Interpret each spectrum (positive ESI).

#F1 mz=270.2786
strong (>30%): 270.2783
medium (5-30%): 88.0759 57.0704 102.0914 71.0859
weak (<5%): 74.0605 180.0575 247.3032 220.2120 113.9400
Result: Tentatively Heptadecanamide, CCCCCCCCCCCCCCCCC(N)=O or a related isomer (C17H35NO, [M+H]+). Retention 12.7 min.
Assigned peaks: 57.0704 = C4H9+; 71.0859 = C5H11+; 74.0605 = C3H8NO+; 88.0759 = C4H10NO+; 102.0914 = C5H12NO+; 270.2783 = C17H36NO+ (precursor)
Candidates for C17H35NO [M+H]+, with the chance of each: 0.56 Heptadecanamide, CCCCCCCCCCCCCCCCC(N)=O; 0.44 something else

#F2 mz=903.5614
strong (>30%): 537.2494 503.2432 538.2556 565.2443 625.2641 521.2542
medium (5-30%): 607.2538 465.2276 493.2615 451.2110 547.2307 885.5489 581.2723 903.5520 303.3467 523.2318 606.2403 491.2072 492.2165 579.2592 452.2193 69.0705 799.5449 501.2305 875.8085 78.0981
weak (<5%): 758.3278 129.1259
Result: Tentatively C=Cc1c(C)c2cc3nc(c4c5nc(cc6[nH]c(cc1[nH]2)c(C)c6CC)C(C)=C5C(=O)OC4(O)C(=O)OC)C(CCC(=O)OCC=C(C)CCCC(C)CCCC(C)CCCC(C)C)C3C or a related isomer (C55H74N4O7, [M+H]+). Retention 12.7 min.
Assigned peaks: 69.0705 = C5H9+; 451.2110 = C25H29N3O5+•; 452.2193 = C25H30N3O5+; 465.2276 = C28H33O6+; 491.2072 = C29H31O7+; 493.2615 = C31H33N4O2+; 501.2305 = C32H29N4O2+; 503.2432 = C31H35O6+; 521.2542 = C31H37O7+; 523.2318 = C28H33N3O7+•; 537.2494 = C32H33N4O4+; 538.2556 = C29H36N3O7+; 565.2443 = C33H33N4O5+
Candidates for C55H74N4O7 [M+H]+, with the chance of each: 0.60 C=Cc1c(C)c2cc3nc(c4c5nc(cc6[nH]c(cc1[nH]2)c(C)c6CC)C(C)=C5C(=O)OC4(O)C(=O)OC)C(CCC(=O)OCC=C(C)CCCC(C)CCCC(C)CCCC(C)C)C3C; 0.40 something else

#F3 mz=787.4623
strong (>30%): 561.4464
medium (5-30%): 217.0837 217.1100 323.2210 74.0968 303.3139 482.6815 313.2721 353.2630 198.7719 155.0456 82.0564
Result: By mass alone: 155.0456 C6H7N2O3+, 74.0968 C4H12N+. Formula: undetermined. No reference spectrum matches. Retention 12.7 min.

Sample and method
Source: Synechococcus elongatus
Instrument: Q Exactive HF
Preparation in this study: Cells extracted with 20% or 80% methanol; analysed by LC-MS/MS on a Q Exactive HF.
Genotype: cutA knockout
Strain: PCC 7942
Extract: 80% methanol
Project: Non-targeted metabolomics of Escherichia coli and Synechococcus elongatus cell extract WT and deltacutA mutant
Keywords: CutA, PII-like
